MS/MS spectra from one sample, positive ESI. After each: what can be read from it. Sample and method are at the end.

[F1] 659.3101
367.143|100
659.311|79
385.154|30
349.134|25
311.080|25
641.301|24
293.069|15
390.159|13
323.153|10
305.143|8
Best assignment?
Ranked ion formulas (unconfirmed): C33H47N4O8S+ (score 0.08, explains 98%). Losses from the precursor: H2O to 641.301. Eluted at 9.3 min.

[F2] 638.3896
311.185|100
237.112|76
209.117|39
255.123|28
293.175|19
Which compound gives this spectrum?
Ranked ion formulas (unconfirmed): C34H56NO10+ (score 0.84, explains 100%). If right, neutral C34H52O10, [M+NH4]+. Under C34H56NO10+: main product ions: 311.185 C17H27O5+, 293.175 C17H25O4+, 255.123 C13H19O5+, 237.112 C13H17O4+, 209.117 C12H17O3+. Eluted at 9.3 min.

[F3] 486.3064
395.207|100
339.144|69
173.081|56 = C8H13O4+
267.123|47 = C14H19O5+
323.186|44 = C18H27O5+
191.092|36 = C8H15O5+
219.175|29 = C15H23O+
163.112|28 = C11H15O+
83.049|16 = C5H7O+
149.060|16 = C9H9O2+
Annotation?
C25H44NO8+; most likely C25H40O8 as [M+NH4]+. No structure assigned. Confidence 0.78. Eluted at 9.5 min.

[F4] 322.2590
115.075|100 = C6H11O2+
173.154|74 = C10H21O2+
115.112|55 = C7H15O+
117.091|18 = C6H13O2+
97.065|14 = C6H9O+
113.060|7 = C6H9O2+
304.229|6
97.101|5 = C7H13+
250.178|5
287.200|5
Identity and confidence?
C16H36NO5+; most likely C16H32O5 as [M+NH4]+. No structure assigned. Confidence 0.88. Eluted at 9.5 min.

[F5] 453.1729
453.173|100 = C20H30NaO10+ precursor
281.100|46 = C12H18NaO6+
195.063|25 = C8H12NaO4+
367.136|22 = C16H24NaO8+
Which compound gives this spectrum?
[M+Na]+ of C20H30O10; best candidate, uncertain: CC1CC(=O)OC(C)CC(=O)OC(C)CC(=O)OC(C)CC(=O)OC(C)CC(=O)O1. Confidence 0.51. Eluted at 9.7 min.
Candidates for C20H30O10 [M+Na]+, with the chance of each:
- CC1CC(=O)OC(C)CC(=O)OC(C)CC(=O)OC(C)CC(=O)OC(C)CC(=O)O1: 0.51
- CCC1OC(=O)C(CC)OC(=O)C(CC)OC(=O)C(CC)OC(=O)C(CC)OC1=O: 0.04
- something else: 0.45

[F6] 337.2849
238.180|100 = C14H24NO2+
156.102|38 = C8H14NO2+
127.037|8
83.086|7 = C6H11+
What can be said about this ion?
C20H37N2O2+; most likely C20H36N2O2 as [M+H]+. No structure assigned. Confidence 0.85. Eluted at 9.7 min.

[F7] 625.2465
625.247|100 = C28H42NaO14+ precursor
281.100|42 = C12H18NaO6+
367.137|28 = C16H24NaO8+
195.063|21 = C8H12NaO4+
453.172|12 = C20H30NaO10+
539.210|9 = C24H36NaO12+
Which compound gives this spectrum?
[M+Na]+ of C28H42O14; best candidate, uncertain: CC1CC(=O)OC(C)CC(=O)OC(C)CC(=O)OC(C)CC(=O)OC(C)CC(=O)OC(C)CC(=O)OC(C)CC(=O)O1. Class: Carboxylic acids and derivatives. Confidence 0.59. Eluted at 10.1 min.
Candidates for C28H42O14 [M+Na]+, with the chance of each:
- CC1CC(=O)OC(C)CC(=O)OC(C)CC(=O)OC(C)CC(=O)OC(C)CC(=O)OC(C)CC(=O)OC(C)CC(=O)O1: 0.59
- CCC1OC(=O)C(CC)OC(=O)C(CC)OC(=O)C(CC)OC(=O)C(CC)OC(=O)C(CC)OC(=O)C(CC)OC1=O: 0.06
- something else: 0.35

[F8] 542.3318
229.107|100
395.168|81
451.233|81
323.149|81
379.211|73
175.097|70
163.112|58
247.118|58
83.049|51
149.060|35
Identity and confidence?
Low-mass fragments fit 163.112 C11H15O+, 83.049 C5H7O+. Eluted at 10.1 min.

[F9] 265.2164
159.117|100
229.195|96 = C17H25+
173.133|49
189.164|46 = C14H21+
247.206|34 = C17H27O+
147.117|31 = C11H15+
265.216|30 = C17H29O2+ precursor
95.086|27 = C7H11+
209.117|26
107.086|26 = C8H11+
Best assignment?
Ion formula C17H29O2+; adduct and structure open. Confidence 0.99. Eluted at 10.3 min.

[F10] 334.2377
334.238|100 = C20H32NO3+ precursor
306.243|52 = C19H32NO2+
263.237|29 = C18H31O+
245.227|28 = C18H29+
95.086|28 = C7H11+
280.264|28
81.070|25 = C6H9+
109.101|19 = C8H13+
83.086|18 = C6H11+
224.165|14 = C13H22NO2+
Best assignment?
Best ion formula, uncertain: C20H32NO3+. Confidence 0.82. Eluted at 10.5 min.

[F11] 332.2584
332.259|100 = C21H34NO2+ precursor
119.086|32 = C9H11+
194.118|10 = C11H16NO2+
276.196|10 = C17H26NO2+
233.154|9 = C15H21O2+
91.054|7 = C7H7+
250.180|7 = C15H24NO2+
212.237|5 = C14H30N+
83.086|4 = C6H11+
136.112|3 = C9H14N+
What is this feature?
[M+H]+ of C21H33NO2; best candidate, uncertain: 3,5-ditert-butyl-N-cyclohexyl-4-hydroxybenzamide, CC(C)(C)c1cc(C(=O)NC2CCCCC2)cc(C(C)(C)C)c1O. Confidence 0.63. Eluted at 10.5 min.
Candidates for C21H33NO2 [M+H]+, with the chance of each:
- 3,5-ditert-butyl-N-cyclohexyl-4-hydroxybenzamide, CC(C)(C)c1cc(C(=O)NC2CCCCC2)cc(C(C)(C)C)c1O: 0.63
- something else: 0.37

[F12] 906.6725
117.091|100 = C6H13O2+
175.133|37 = C9H19O3+
115.075|27 = C6H11O2+
233.174|13 = C12H25O4+
99.081|10 = C6H11O+
87.044|7 = C4H7O2+
101.096|6 = C6H13O+
157.122|5 = C9H17O2+
447.345|4
What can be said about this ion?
Likely CC(O)COC(C)COC(C)COC(C)COC(C)COC(C)COC(C)COC(C)COC(C)COC(C)COC(C)COC(C)COC(C)COC(C)COC(C)CO (C45H92O16, [M+NH4]+). Class: Organooxygen compounds. Confidence 0.77. Eluted at 10.5 min.
Candidates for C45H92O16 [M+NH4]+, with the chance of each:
- CC(O)COC(C)COC(C)COC(C)COC(C)COC(C)COC(C)COC(C)COC(C)COC(C)COC(C)COC(C)COC(C)COC(C)COC(C)CO: 0.77
- something else: 0.23

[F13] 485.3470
89.060|100
121.065|63 = C8H9O+
133.086|61
165.091|39 = C10H13O2+
291.232|30 = C19H31O2+
85.101|25 = C6H13+
247.206|23 = C17H27O+
147.080|14 = C10H11O+
359.207|13 = C18H31O7+
177.112|12
Which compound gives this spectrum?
[M+H]+ of C27H48O7; a weak lead is CCCCCCCCCc1ccc(OCCOCCOCCOCCOCCOCCO)cc1 or something close to it. Confidence 0.51. Eluted at 10.7 min.
Candidates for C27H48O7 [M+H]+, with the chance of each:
- CCCCCCCCCc1ccc(OCCOCCOCCOCCOCCOCCO)cc1: 0.12
- CCCCCCC(C)(C)c1ccc(OCCOCCOCCOCCOCCOCCO)cc1: 0.12
- something else: 0.76

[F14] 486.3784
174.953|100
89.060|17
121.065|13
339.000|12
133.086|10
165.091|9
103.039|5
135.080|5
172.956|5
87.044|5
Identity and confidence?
Ion formula C27H52NO6+; adduct and structure open. This scan alone may not settle the call. Some main peaks are unassigned, so the spectrum may be mixed. Eluted at 10.8 min.

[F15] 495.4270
154.123|100 = C9H16NO+
171.149|93 = C9H19N2O+
210.185|20 = C13H24NO+
196.170|13 = C12H22NO+
435.394|12 = C27H51N2O2+
214.155|12 = C10H20N3O2+
109.101|12 = C8H13+
95.086|8 = C7H11+
172.133|7 = C9H18NO2+
89.060|6
Annotation?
Best ion formula, uncertain: C28H55N4O3+. Confidence 0.68. Eluted at 10.8 min.

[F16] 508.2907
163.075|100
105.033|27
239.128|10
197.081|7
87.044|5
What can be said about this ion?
Ranked ion formulas (unconfirmed): C27H42NO8+ (score 0.88, explains 95%). Under C27H42NO8+: peaks explained: 239.128 C13H19O4+, 197.081 C10H13O4+, 163.075 C10H11O2+, 105.033 C7H5O+, 87.044 C4H7O2+. Eluted at 10.9 min.

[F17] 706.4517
237.112|100 = C13H17O4+
293.175|42 = C17H25O4+
209.117|37 = C12H17O3+
615.353|22
671.415|14 = C39H59O9+
219.174|13 = C15H23O+
181.050|11 = C9H9O4+
117.055|9 = C5H9O3+
559.290|9
323.185|8 = C18H27O5+
What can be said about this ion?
Best ion formula, uncertain: C39H64NO10+. Confidence 0.61. Eluted at 10.9 min.

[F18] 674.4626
267.123|100 = C14H19O5+
323.185|93 = C18H27O5+
415.175|39
527.301|32
471.238|31
433.186|25 = C23H29O8+
163.112|24 = C11H15O+
489.249|16 = C27H37O8+
219.175|13 = C15H23O+ (piece *Cc1cc(C(C)(C)C)c(O)c(C(C)(C)C)c1)
107.049|13 = C7H7O+ hydroxybenzyl
What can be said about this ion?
Likely CC(C)(C)c1cc(CCC(=O)OCC(CO)(CO)COC(=O)CCc2cc(C(C)(C)C)c(O)c(C(C)(C)C)c2)cc(C(C)(C)C)c1O (C39H60O8, [M+NH4]+). Confidence 0.77. Eluted at 11.0 min.
Candidates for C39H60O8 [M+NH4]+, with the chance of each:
- CC(C)(C)c1cc(CCC(=O)OCC(CO)(CO)COC(=O)CCc2cc(C(C)(C)C)c(O)c(C(C)(C)C)c2)cc(C(C)(C)C)c1O: 0.77
- something else: 0.23

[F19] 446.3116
113.060|100 = C6H9O2+
87.044|40 = C4H7O2+
241.180|21 = C14H25O3+
What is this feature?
Best ion formula, uncertain: C23H44NO7+. Another ion of the same compound would help confirm this. Confidence 0.80. Eluted at 11.1 min.

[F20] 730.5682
173.154|100 = C10H21O2+
115.112|62 = C7H15O+
117.091|44 = C6H13O2+
101.096|11 = C6H13O+
89.060|10 = C4H9O2+
85.076|8
210.186|8 = C13H24NO+
231.195|7 = C13H27O3+
95.086|7 = C7H11+
110.072|6
What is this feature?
C37H80NO12+; most likely C37H76O12 as [M+NH4]+. No structure assigned. Confidence 0.88. Eluted at 11.1 min.
Candidates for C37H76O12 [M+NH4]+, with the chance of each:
- CCCCOCC(C)OCC(C)OCC(C)OCC(C)OCC(C)OCC(C)OCC(C)OCC(C)OCC(C)OCC(C)OCC(C)O: 0.38
- CCCCOC(C)COC(C)COC(C)COC(C)COC(C)COC(C)COC(C)COC(C)COC(C)COC(C)COC(C)CO: 0.13
- CCCCOCCCOCCCOCCCOCCCOCCCOCCCOCCCOCCCOCCCOCCCOCCCO: 0.03
- something else: 0.46

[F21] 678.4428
99.080|100 = C6H11O+
89.060|50 = C4H9O2+
127.039|45 = C6H7O3+
285.133|41 = C14H21O6+
109.028|36 = C6H5O2+
133.086|33 = C6H13O3+
237.221|17 = C16H29O+
81.070|17 = C6H9+
291.232|16 = C19H31O2+
95.086|15 = C7H11+
What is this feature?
Best ion formula, uncertain: C34H64NO12+. This scan alone may not settle the call. Confidence 0.72. Eluted at 11.2 min.

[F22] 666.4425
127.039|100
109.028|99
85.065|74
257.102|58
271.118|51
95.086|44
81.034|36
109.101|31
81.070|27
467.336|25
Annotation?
Low-mass fragments fit 127.039 C6H7O3+, 109.101 C8H13+, 109.028 C6H5O2+, 95.086 C7H11+, 85.065 C5H9O+, 81.070 C6H9+, 81.034 C5H5O+. Eluted at 11.3 min.

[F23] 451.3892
170.118|100 = C9H16NO2+
187.145|22 = C9H19N2O2+
186.149|18 = C10H20NO2+
154.123|14 = C9H16NO+
107.086|12 = C8H11+
125.096|12 = C8H13O+
135.080|10 = C9H11O+
153.091|10 = C9H13O2+
97.101|7 = C7H13+
142.123|6 = C8H16NO+
Which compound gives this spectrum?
Best ion formula, uncertain: C27H51N2O3+. Confidence 0.51. Eluted at 11.4 min.

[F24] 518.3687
159.065|100 = C7H11O4+
219.174|80 = C15H23O+
381.300|50 = C23H41O4+
109.101|19 = C8H13+
194.154|18 = C12H20NO+
149.096|18 = C10H13O+
81.070|15 = C6H9+
95.085|14 = C7H11+
83.086|13 = C6H11+
190.086|11 = C11H12NO2+
Best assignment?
[M+NH4]+ of C27H48O8; a weak lead is 2,3-diacetyloxypropyl 9-acetyloxyoctadecanoate, CCCCCCCCCC(CCCCCCCC(=O)OCC(COC(C)=O)OC(C)=O)OC(C)=O or something close to it. This scan alone may not settle the call. Confidence 0.51. Eluted at 11.4 min.

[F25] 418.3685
93.070|100 = C7H9+
201.164|48 = C15H21+
161.133|46 = C12H17+
200.201|45 = C12H26NO+
219.175|34 = C15H23O+
145.101|22 = C11H13+
236.201|17 = C15H26NO+
159.117|15 = C12H15+
110.096|13 = C7H12N+
91.054|12 = C7H7+
Which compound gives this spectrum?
Best ion formula, uncertain: C27H48NO2+. Confidence 0.79. Eluted at 11.4 min.

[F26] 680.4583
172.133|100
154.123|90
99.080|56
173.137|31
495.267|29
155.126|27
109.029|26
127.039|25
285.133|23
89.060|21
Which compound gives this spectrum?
Ranked ion formulas (unconfirmed): C34H66NO12+ (score 0.37, explains 82%). Low-mass fragments fit 172.133 C9H18NO2+, 154.123 C9H16NO+, 127.039 C6H7O3+, 109.029 C6H5O2+, 99.080 C6H11O+, 89.060 C4H9O2+. Eluted at 11.4 min.

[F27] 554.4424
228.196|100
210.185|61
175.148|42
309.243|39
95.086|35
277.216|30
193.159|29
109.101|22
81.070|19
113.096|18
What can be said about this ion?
Ranked ion formulas (unconfirmed): C32H60NO6+ (score 0.71, explains 100%). Under C32H60NO6+: peaks explained: 309.243 C19H33O3+, 277.216 C18H29O2+, 228.196 C13H26NO2+, 210.185 C13H24NO+, 193.159 C13H21O+, 175.148 C13H19+, 113.096 C7H13O+, 109.101 C8H13+, 95.086 C7H11+, 81.070 C6H9+. Eluted at 11.5 min.

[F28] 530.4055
309.243|100 = C19H33O3+
277.216|84 = C18H29O2+
113.096|45 = C7H13O+
95.086|42 = C7H11+
165.128|41 = C11H17O+
327.253|36 = C19H35O4+
121.101|35 = C9H13+
295.227|34 = C18H31O3+
147.117|30 = C11H15+
217.144|30 = C11H21O4+
Best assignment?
Best ion formula, uncertain: C29H56NO7+. Confidence 0.72. Eluted at 11.5 min.

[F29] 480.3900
89.060|100
133.086|71
195.123|60 = C8H19O5+
131.070|41 = C6H11O3+
87.044|37 = C4H7O2+
121.086|30 = C5H13O3+
207.122|29 = C9H19O5+
95.086|27 = C7H11+
85.101|20 = C6H13+
117.055|19 = C5H9O3+
What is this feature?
C25H54NO7+; most likely C25H50O7 as [M+NH4]+. No structure assigned. Confidence 0.86. Eluted at 11.5 min.
Candidates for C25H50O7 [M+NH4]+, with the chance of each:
- CCCCCCCCCCCCCCCC(=O)OCOCCOCCOCCOCCO (in silico): 0.21
- something else: 0.79

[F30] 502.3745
197.081|100 = C10H13O4+
89.060|75
107.070|44 = C4H11O3+
225.149|33 = C13H21O3+
233.211|30 = C13H29O3+
411.274|27
285.133|25
215.201|20 = C13H27O2+
85.101|19 = C6H13+
151.075|12 = C9H11O2+
What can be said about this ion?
C27H52NO7+; most likely C27H48O7 as [M+NH4]+. No structure assigned. This scan alone may not settle the call. Confidence 0.80. Eluted at 11.5 min.
Candidates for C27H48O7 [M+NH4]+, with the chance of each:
- CCCCCCC(C)(C)c1ccc(OCCOCCOCCOCCOCCOCCO)cc1: 0.15
- CCCCCCCCCc1ccc(OCCOCCOCCOCCOCCOCCO)cc1: 0.10
- something else: 0.75

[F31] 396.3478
186.149|100 = C10H20NO2+
154.123|63 = C9H16NO+
109.101|12 = C8H13+
95.086|6 = C7H11+
Best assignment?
C24H46NO3+; most likely C24H45NO3 as [M+H]+. No structure assigned. Confidence 0.75. Eluted at 11.5 min.
Candidates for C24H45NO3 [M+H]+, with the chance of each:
- CCCCCCCCCCCCCCC(=O)NCC1(CC(=O)O)CCCCC1 (in silico): 0.09
- CCCCCCCCCCCCCC(=O)NCC1(CC(=O)OC)CCCCC1 (in silico): 0.03
- something else: 0.88

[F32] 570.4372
221.117|100 = C13H17O3+
85.029|96 = C4H5O2+
321.206|65
175.112|24 = C12H15O+
277.180|14 = C17H25O3+
89.060|11
203.107|10 = C13H15O2+
151.097|8 = C6H15O4+
277.238|7
265.144|6 = C15H21O4+
Annotation?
C32H60NO7+; most likely C32H56O7 as [M+NH4]+. No structure assigned. Confidence 0.86. Eluted at 11.6 min.

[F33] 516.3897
197.081|100 = C10H13O4+
89.060|78
107.070|55 = C4H11O3+
247.227|38 = C14H31O3+
285.133|33
225.148|32 = C13H21O3+
85.101|30 = C6H13+
425.288|27
229.216|22 = C14H29O2+
95.086|19 = C7H11+
Identity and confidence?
Best ion formula, uncertain: C28H54NO7+. The call may need more than this one scan. Confidence 0.58. Eluted at 11.7 min.

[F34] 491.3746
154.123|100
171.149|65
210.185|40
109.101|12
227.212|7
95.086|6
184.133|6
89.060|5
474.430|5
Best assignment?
Low-mass fragments fit 171.149 C9H19N2O+, 154.123 C9H16NO+, 109.101 C8H13+, 95.086 C7H11+. Eluted at 11.8 min.

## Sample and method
MS platform: Q Exactive
Run type: blank
Method: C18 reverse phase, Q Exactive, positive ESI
Project: Lab ETNP 2017 and 2018
Keywords: DOM, marine metabolomes
Repository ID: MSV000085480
